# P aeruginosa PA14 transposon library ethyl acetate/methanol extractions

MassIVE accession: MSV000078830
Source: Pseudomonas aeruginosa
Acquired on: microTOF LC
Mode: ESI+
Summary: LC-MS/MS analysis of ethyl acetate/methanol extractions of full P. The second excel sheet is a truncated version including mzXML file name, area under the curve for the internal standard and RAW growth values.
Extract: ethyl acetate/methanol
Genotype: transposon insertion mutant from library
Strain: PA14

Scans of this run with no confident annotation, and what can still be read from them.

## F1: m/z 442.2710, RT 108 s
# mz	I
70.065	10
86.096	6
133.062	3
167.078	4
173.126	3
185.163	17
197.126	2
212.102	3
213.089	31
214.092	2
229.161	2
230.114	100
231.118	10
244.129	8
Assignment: Main product ions: 244.129 C10H18N3O4+, 230.114 C9H16N3O4+, 86.096 C5H12N+, 70.065 C4H8N+. Likely formula C20H35N5O6 ([M+H]+, ion C20H36N5O6+). (p = 0.84).
Chance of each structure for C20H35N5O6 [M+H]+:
CCC(C)C(N)C(=O)NC(C(=O)N1CCCC1C(=O)NC(CC(N)=O)C(=O)O)C(C)C (in silico), p=6%
CC(C)CC(N)C(=O)NC(C(=O)N1CCCC1C(=O)NC(CC(N)=O)C(=O)O)C(C)C (in silico), p=4%
something else, p=90%

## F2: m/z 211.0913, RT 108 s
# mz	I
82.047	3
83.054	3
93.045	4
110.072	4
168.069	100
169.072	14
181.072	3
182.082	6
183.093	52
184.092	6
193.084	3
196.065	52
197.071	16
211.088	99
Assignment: Best ion formula, uncertain: C10H15N2OS+. This ion alone may not settle the call.

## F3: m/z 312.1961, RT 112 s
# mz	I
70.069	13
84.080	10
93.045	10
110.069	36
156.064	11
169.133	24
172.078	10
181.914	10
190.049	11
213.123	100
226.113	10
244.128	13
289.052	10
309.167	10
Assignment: Tentatively Val-pro-pro, CC(C)C(N)C(=O)N1CCCC1C(=O)N1CCCC1C(=O)O or a related isomer (C15H25N3O4, [M+H]+). This scan alone may not settle the call. (p = 0.51).
Chance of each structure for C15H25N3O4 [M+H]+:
Val-pro-pro, CC(C)C(N)C(=O)N1CCCC1C(=O)N1CCCC1C(=O)O, p=51%
CCCC(N)C(=O)N1CCCC1C(=O)N1CCCC1C(=O)O (in silico), p=3%
something else, p=46%

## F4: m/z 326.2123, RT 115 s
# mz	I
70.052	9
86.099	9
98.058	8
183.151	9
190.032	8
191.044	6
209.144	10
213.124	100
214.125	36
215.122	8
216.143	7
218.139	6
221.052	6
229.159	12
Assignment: Best ion formula, uncertain: C21H28NO2+. This scan alone may not settle the call. Some main peaks are unassigned, so the spectrum may be mixed.

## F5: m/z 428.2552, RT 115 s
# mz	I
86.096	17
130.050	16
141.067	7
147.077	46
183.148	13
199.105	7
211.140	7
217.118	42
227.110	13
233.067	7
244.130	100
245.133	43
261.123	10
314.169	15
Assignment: Likely formula C19H33N5O6 ([M+H]+, ion C19H34N5O6+). This scan alone may not settle the call. (p = 0.81).
Chance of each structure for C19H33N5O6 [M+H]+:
CCC(C)C(NC(=O)C(C)N)C(=O)N1CCCC1C(=O)NC(CCC(N)=O)C(=O)O (in silico), p=11%
CC(C)CC(NC(=O)C(C)N)C(=O)N1CCCC1C(=O)NC(CCC(N)=O)C(=O)O (in silico), p=7%
something else, p=82%

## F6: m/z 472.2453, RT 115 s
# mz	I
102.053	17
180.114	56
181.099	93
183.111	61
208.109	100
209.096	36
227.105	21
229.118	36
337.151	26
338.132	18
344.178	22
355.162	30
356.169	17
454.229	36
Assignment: Losses from the precursor: H2O to 454.229. Likely formula C20H33N5O8 ([M+H]+, ion C20H34N5O8+). This scan alone may not settle the call. (p = 0.70)

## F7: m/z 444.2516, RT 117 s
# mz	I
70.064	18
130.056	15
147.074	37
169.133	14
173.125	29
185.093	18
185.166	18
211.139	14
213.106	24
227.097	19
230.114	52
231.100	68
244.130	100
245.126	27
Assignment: Likely formula C19H33N5O7 ([M+H]+, ion C19H34N5O7+). This scan alone may not settle the call. (p = 0.81).
Chance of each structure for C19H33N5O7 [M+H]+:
CC(C)C(NC(=O)C1CCCN1C(=O)C(NC(=O)C(N)CCC(N)=O)C(C)O)C(=O)O (in silico), p=11%
something else, p=89%

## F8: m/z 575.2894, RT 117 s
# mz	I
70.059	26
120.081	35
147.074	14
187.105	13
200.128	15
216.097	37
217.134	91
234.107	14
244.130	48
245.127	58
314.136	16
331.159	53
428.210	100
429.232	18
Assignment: Losses from the precursor: C6H10O4 to 429.232. Tentatively NC(=O)CCC(NC(=O)C1CCCN1C(=O)C1CCCN1C(=O)C(N)Cc1ccccc1)C(=O)NC(CO)C(=O)O or a related isomer (C27H38N6O8, [M+H]+). This scan alone may not settle the call. (p = 0.62).
Chance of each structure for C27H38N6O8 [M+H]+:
NC(=O)CCC(NC(=O)C1CCCN1C(=O)C1CCCN1C(=O)C(N)Cc1ccccc1)C(=O)NC(CO)C(=O)O, p=62%
something else, p=38%

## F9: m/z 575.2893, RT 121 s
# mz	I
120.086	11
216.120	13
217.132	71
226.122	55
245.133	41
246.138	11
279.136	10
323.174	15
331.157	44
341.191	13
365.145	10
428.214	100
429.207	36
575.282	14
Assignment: Tentatively NC(=O)CCC(NC(=O)C1CCCN1C(=O)C1CCCN1C(=O)C(N)Cc1ccccc1)C(=O)NC(CO)C(=O)O or a related isomer (C27H38N6O8, [M+H]+). Class: Polypeptides. This scan alone may not settle the call. (p = 0.68).
Chance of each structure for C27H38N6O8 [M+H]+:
NC(=O)CCC(NC(=O)C1CCCN1C(=O)C1CCCN1C(=O)C(N)Cc1ccccc1)C(=O)NC(CO)C(=O)O, p=68%
something else, p=32%

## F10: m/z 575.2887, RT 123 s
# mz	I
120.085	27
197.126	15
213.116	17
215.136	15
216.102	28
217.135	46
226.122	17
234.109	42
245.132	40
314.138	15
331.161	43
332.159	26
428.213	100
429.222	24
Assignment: Tentatively NC(=O)CCC(NC(=O)C1CCCN1C(=O)C1CCCN1C(=O)C(N)Cc1ccccc1)C(=O)NC(CO)C(=O)O or a related isomer (C27H38N6O8, [M+H]+). Class: Polypeptides. This scan alone may not settle the call. (p = 0.68).
Chance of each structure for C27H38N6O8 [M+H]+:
NC(=O)CCC(NC(=O)C1CCCN1C(=O)C1CCCN1C(=O)C(N)Cc1ccccc1)C(=O)NC(CO)C(=O)O, p=68%
something else, p=32%

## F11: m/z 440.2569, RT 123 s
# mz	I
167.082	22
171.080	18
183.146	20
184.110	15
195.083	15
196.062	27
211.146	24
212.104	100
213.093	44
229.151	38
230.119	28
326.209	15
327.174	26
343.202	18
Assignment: Best ion formula, uncertain: C25H34N3O4+. May be an in-source fragment. (p = 0.57)

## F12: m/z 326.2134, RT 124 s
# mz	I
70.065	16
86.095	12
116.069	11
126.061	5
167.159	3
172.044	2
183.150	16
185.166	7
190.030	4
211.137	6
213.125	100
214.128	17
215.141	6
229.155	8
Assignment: Best ion formula, uncertain: C21H28NO2+. This scan alone may not settle the call. Some main peaks are unassigned, so the spectrum may be mixed.

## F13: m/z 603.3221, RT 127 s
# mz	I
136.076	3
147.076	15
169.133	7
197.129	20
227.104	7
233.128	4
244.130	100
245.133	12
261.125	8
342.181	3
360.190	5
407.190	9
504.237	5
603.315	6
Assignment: Assigned ions: 504.237 C25H34N3O8+, 244.130 C10H18N3O4+, 233.128 C13H17N2O2+, 197.129 C10H17N2O2+, 169.133 C9H17N2O+, 147.076 C5H11N2O3+. [M+H]+ of C29H42N6O8; probably CC(C)C(N)C(=O)N1CCCC1C(=O)NC(Cc1ccc(O)cc1)C(=O)N1CCCC1C(=O)NC(CCC(N)=O)C(=O)O or a near isomer. (p = 0.77).
Chance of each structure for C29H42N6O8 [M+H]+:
CC(C)C(N)C(=O)N1CCCC1C(=O)NC(Cc1ccc(O)cc1)C(=O)N1CCCC1C(=O)NC(CCC(N)=O)C(=O)O, p=77%
something else, p=23%

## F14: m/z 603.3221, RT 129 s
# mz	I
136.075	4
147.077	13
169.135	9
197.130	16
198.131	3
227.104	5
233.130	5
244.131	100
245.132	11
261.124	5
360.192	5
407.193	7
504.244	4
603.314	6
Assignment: Main product ions: 197.130 C10H17N2O2+, 147.077 C5H11N2O3+. [M+H]+ of C29H42N6O8; probably CC(C)C(N)C(=O)N1CCCC1C(=O)NC(Cc1ccc(O)cc1)C(=O)N1CCCC1C(=O)NC(CCC(N)=O)C(=O)O or a near isomer. Class: Polypeptides. (p = 0.78).
Chance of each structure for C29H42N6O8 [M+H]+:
CC(C)C(N)C(=O)N1CCCC1C(=O)NC(Cc1ccc(O)cc1)C(=O)N1CCCC1C(=O)NC(CCC(N)=O)C(=O)O, p=78%
something else, p=22%

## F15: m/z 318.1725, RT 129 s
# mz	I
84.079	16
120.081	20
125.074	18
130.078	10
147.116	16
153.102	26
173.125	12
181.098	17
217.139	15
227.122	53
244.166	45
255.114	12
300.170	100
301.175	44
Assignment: Best ion formula, uncertain: C18H24NO4+. This scan alone may not settle the call. Some main peaks are unassigned, so the spectrum may be mixed.
